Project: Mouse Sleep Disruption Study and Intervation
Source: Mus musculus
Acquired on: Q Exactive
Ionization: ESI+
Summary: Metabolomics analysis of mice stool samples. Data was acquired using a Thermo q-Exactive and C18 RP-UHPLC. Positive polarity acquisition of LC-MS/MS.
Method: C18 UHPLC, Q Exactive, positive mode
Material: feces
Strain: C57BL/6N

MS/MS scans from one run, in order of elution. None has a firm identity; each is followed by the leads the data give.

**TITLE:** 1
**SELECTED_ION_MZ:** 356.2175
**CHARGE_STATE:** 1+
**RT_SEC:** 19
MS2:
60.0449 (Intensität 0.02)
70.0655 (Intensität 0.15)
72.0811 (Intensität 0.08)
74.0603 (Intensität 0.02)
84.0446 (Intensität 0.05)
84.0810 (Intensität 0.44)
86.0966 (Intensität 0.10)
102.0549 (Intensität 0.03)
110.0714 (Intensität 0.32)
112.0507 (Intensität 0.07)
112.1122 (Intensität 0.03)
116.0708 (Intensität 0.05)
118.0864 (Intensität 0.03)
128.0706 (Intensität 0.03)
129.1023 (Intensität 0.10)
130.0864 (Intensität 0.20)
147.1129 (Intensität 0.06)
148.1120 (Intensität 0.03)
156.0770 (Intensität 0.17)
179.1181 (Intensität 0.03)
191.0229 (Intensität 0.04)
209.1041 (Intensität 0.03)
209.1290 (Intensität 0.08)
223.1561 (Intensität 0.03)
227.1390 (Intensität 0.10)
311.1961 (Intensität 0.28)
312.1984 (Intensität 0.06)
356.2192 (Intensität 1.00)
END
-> Likely formula C17H29N3O5 ([M+H]+, ion C17H30N3O5+).
Peak formulas, by exact mass: m/z 60.0449 C2H6NO+; m/z 70.0655 C4H8N+; m/z 72.0811 C4H10N+; m/z 74.0603 C3H8NO+; m/z 84.0446 C4H6NO+; m/z 84.0810 C5H10N+; m/z 86.0966 C5H12N+; m/z 102.0549 C4H8NO2+; m/z 110.0714 C5H8N3+; m/z 112.0507 C4H6N3O+; m/z 112.1122 C7H14N+; m/z 116.0708 C5H10NO2+; m/z 118.0864 C5H12NO2+; m/z 128.0706 C6H10NO2+; m/z 147.1129 C6H15N2O2+; m/z 148.1120 C10H14N+; m/z 156.0770 C6H10N3O2+; m/z 179.1181 C10H15N2O+; m/z 209.1290 C11H17N2O2+; m/z 227.1390 C11H19N2O3+; m/z 311.1961 C16H27N2O4+ loss of CH3NO; m/z 356.2192 precursor

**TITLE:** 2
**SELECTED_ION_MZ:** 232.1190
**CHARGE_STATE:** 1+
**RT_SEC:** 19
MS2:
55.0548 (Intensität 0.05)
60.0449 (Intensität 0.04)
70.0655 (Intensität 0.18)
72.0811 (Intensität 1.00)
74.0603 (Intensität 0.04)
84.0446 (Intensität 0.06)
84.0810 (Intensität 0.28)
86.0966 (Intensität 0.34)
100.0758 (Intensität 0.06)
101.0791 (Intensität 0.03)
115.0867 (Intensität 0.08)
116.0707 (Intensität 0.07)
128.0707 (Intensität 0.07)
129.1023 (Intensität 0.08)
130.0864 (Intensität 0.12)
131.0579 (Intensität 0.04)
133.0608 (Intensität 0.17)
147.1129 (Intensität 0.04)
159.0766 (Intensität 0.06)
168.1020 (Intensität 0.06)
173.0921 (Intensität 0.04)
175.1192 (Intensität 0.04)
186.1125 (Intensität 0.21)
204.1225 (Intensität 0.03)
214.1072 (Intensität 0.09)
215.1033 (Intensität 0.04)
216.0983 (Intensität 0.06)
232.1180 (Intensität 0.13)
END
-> Likely formula C10H17NO5 ([M+H]+, ion C10H18NO5+). Class: Carboxylic acids and derivatives.
Peak formulas, by exact mass: m/z 55.0548 C4H7+; m/z 70.0655 C4H8N+; m/z 72.0811 C4H10N+; m/z 74.0603 C3H8NO+; m/z 84.0446 C4H6NO+; m/z 84.0810 C5H10N+; m/z 86.0966 C5H12N+; m/z 100.0758 C5H10NO+; m/z 116.0707 C5H10NO2+; m/z 128.0707 C6H10NO2+; m/z 168.1020 C9H14NO2+ loss of CH2O2 + H2O; m/z 186.1125 C9H16NO3+ loss of CH2O2; m/z 214.1072 C10H16NO4+ loss of H2O; m/z 232.1180 precursor

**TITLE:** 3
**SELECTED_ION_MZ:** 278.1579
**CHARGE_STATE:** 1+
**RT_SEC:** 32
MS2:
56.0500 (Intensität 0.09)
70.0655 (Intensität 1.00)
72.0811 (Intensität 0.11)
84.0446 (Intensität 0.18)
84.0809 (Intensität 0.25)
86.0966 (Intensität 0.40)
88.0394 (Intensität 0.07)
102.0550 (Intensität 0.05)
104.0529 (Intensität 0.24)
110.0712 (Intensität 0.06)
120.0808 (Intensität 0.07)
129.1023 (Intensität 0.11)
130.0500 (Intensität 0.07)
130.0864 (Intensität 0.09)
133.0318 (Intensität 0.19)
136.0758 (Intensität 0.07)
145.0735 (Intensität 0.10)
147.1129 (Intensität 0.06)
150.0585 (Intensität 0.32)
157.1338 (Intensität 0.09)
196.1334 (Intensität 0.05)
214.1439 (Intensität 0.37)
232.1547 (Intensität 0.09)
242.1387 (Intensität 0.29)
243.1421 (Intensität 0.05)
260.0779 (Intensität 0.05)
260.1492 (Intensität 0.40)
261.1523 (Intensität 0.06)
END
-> Ion formula probably C12H24NO6+.
Peak formulas, by exact mass: m/z 56.0500 C3H6N+; m/z 70.0655 C4H8N+; m/z 72.0811 C4H10N+; m/z 84.0446 C4H6NO+; m/z 84.0809 C5H10N+; m/z 86.0966 C5H12N+; m/z 88.0394 C3H6NO2+; m/z 102.0550 C4H8NO2+; m/z 130.0500 C5H8NO3+; m/z 136.0758 C8H10NO+; m/z 196.1334 C11H18NO2+ loss of CH6O4; m/z 214.1439 C11H20NO3+ loss of CH2O2 + H2O; m/z 232.1547 C11H22NO4+ loss of CH2O2; m/z 242.1387 C12H20NO4+ loss of 2 H2O; m/z 260.1492 C12H22NO5+ loss of H2O

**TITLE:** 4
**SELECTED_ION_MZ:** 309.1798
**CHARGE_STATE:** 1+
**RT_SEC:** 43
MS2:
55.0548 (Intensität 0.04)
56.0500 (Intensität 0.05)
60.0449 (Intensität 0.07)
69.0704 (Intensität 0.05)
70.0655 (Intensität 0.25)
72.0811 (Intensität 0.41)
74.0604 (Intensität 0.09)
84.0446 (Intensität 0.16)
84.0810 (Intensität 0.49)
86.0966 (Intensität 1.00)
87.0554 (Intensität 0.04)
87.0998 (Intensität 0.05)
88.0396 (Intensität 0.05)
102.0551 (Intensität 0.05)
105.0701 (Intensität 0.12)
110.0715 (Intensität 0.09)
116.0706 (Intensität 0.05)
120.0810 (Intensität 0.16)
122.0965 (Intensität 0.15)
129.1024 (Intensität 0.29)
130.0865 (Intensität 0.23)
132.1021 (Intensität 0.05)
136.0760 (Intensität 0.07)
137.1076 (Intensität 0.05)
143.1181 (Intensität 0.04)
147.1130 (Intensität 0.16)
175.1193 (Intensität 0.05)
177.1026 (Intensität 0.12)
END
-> Likely formula C16H24N2O4 ([M+H]+, ion C16H25N2O4+).
Peak formulas, by exact mass: m/z 55.0548 C4H7+; m/z 56.0500 C3H6N+; m/z 60.0449 C2H6NO+; m/z 69.0704 C5H9+; m/z 70.0655 C4H8N+; m/z 72.0811 C4H10N+; m/z 74.0604 C3H8NO+; m/z 84.0446 C4H6NO+; m/z 84.0810 C5H10N+; m/z 86.0966 C5H12N+; m/z 87.0554 C3H7N2O+; m/z 88.0396 C3H6NO2+; m/z 102.0551 C4H8NO2+; m/z 105.0701 C8H9+; m/z 116.0706 C5H10NO2+; m/z 122.0965 C8H12N+; m/z 132.1021 C6H14NO2+; m/z 136.0760 C8H10NO+; m/z 137.1076 C8H13N2+; m/z 143.1181 C7H15N2O+; m/z 147.1130 C6H15N2O2+; m/z 177.1026 C10H13N2O+

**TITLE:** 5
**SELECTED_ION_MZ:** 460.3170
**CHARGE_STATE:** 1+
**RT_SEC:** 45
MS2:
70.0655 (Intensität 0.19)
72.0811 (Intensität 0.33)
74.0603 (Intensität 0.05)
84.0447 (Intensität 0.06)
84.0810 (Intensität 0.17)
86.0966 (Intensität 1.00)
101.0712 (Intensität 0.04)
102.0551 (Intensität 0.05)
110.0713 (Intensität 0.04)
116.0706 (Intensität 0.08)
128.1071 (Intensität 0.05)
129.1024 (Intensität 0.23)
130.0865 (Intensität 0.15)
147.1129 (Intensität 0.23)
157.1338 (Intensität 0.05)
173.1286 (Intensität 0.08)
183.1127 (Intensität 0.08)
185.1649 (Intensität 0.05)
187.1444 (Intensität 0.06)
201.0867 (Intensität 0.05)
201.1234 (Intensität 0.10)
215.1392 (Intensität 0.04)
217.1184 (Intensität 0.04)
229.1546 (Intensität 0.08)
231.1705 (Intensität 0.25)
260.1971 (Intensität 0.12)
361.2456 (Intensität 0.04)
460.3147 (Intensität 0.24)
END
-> Candidate ion formulas, none certain: C26H42N3O4+ (score 0.68, explains 100%). Top candidate: [M+H]+ of C26H41N3O4. Under C26H42N3O4+: peaks explained: 260.1971 C12H26N3O3+, 231.1705 C11H23N2O3+, 229.1546 C11H21N2O3+, 201.1234 C9H17N2O3+, 201.0867 C8H13N2O4+, 187.1444 C9H19N2O2+, 185.1649 C10H21N2O+, 183.1127 C9H15N2O2+, 173.1286 C8H17N2O2+, 157.1338 C8H17N2O+, 147.1129 C6H15N2O2+, 128.1071 C7H14NO+, 116.0706 C5H10NO2+, 110.0713 C5H8N3+, 102.0551 C4H8NO2+, 86.0966 C5H12N+, 84.0810 C5H10N+, 84.0447 C4H6NO+, 74.0603 C3H8NO+, 72.0811 C4H10N+, 70.0655 C4H8N+.

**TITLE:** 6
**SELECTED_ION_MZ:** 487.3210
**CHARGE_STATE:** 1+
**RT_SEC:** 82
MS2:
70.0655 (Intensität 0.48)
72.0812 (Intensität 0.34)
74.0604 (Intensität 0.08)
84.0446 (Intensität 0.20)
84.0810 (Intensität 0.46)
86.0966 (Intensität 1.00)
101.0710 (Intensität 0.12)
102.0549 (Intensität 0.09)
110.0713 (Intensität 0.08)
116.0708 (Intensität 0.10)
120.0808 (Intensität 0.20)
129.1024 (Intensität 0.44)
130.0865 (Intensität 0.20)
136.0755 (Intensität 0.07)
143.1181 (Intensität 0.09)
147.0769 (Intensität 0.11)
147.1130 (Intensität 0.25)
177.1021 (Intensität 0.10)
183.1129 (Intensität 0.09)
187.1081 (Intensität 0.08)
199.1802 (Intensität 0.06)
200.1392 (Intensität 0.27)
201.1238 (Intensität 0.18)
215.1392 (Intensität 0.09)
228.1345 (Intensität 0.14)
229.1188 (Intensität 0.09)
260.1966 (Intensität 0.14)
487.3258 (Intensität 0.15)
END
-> Low-mass fragments fit 147.1130 C6H15N2O2+, 116.0708 C5H10NO2+, 102.0549 C4H8NO2+, 101.0710 C4H9N2O+, 86.0966 C5H12N+, 84.0810 C5H10N+, 84.0446 C4H6NO+, 74.0604 C3H8NO+, 72.0812 C4H10N+, 70.0655 C4H8N+. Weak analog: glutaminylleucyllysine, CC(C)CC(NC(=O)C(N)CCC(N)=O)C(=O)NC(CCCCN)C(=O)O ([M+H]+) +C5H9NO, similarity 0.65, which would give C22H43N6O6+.

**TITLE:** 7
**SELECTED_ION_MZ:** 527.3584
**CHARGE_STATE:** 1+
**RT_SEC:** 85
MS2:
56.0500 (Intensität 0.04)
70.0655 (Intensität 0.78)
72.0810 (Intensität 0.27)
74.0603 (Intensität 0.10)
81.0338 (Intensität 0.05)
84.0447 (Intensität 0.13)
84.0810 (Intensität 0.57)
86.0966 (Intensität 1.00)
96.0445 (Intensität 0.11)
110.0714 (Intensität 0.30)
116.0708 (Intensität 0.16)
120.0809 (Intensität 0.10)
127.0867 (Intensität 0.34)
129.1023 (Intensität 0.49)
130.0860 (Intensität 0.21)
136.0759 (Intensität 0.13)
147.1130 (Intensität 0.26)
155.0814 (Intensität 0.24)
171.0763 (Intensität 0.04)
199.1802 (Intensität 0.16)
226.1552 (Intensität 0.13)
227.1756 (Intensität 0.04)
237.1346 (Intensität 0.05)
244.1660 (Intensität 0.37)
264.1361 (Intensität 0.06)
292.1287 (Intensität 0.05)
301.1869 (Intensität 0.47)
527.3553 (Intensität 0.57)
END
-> Low-mass fragments fit 147.1130 C6H15N2O2+, 116.0708 C5H10NO2+, 86.0966 C5H12N+, 84.0810 C5H10N+, 84.0447 C4H6NO+, 81.0338 C5H5O+, 74.0603 C3H8NO+, 72.0810 C4H10N+, 70.0655 C4H8N+.

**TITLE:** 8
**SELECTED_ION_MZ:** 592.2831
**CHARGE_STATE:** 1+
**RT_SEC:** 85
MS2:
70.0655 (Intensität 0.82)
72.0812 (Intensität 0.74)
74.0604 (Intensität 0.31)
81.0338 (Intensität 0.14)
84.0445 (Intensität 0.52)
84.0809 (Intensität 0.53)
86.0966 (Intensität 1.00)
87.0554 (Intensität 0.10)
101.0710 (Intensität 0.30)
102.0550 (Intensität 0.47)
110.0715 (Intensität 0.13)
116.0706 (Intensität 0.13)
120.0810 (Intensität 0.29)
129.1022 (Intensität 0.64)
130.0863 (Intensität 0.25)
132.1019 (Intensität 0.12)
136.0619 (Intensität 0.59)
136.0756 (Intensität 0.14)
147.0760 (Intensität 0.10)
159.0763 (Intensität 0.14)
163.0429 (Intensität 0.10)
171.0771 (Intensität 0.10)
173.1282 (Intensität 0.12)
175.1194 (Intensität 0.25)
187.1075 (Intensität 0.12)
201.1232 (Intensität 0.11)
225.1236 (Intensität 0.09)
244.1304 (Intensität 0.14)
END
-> Low-mass fragments fit 159.0763 C6H11N2O3+, 147.0760 C5H11N2O3+, 116.0706 C5H10NO2+, 102.0550 C4H8NO2+, 101.0710 C4H9N2O+, 87.0554 C3H7N2O+, 86.0966 C5H12N+, 84.0809 C5H10N+, 84.0445 C4H6NO+, 81.0338 C5H5O+, 74.0604 C3H8NO+, 72.0812 C4H10N+, 70.0655 C4H8N+.
